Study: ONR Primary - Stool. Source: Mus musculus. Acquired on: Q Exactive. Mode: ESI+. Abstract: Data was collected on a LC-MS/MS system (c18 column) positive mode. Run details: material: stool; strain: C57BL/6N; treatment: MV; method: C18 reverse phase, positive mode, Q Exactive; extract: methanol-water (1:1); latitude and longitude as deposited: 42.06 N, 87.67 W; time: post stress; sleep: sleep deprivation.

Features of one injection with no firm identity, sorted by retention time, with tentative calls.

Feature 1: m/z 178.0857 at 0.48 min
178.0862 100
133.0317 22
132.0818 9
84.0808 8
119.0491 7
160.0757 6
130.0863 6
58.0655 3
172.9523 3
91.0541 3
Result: Composition C10H12NO2+; not identified further.

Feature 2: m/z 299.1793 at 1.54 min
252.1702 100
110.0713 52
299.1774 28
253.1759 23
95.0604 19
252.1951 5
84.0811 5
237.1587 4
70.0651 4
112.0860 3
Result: By mass alone: 95.0604 C5H7N2+. Formula: undetermined. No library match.

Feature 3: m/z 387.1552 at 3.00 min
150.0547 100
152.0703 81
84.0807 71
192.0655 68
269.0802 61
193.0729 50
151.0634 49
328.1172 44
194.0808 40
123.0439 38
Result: Tentatively N-Acetyldopamine dimer-3, CC(=O)NCCc1ccc2c(c1)OC(NC(C)=O)C(c1ccc(O)c(O)c1)O2 or a related isomer (C20H22N2O6, [M+H]+). Estimated probability 0.52.
Peak assignments: 328.1172 C18H18NO5+; 269.0802 C16H13O4+; 194.0808 C10H12NO3+; 193.0729 C10H11NO3+•; 192.0655 C10H10NO3+; 152.0703 C8H10NO2+; 151.0634 C8H9NO2+•; 150.0547 C8H8NO2+; 123.0439 C7H7O2+; 84.0807 C5H10N+
Possible structures for C20H22N2O6 [M+H]+ (probability): N-Acetyldopamine dimer-3, CC(=O)NCCc1ccc2c(c1)OC(NC(C)=O)C(c1ccc(O)c(O)c1)O2: 38%; N-Acetyldopamine dimer-1, CC(=O)NCCc1ccc2c(c1)OC(c1ccc(O)c(O)c1)C(NC(C)=O)O2: 35%; none of these: 27%
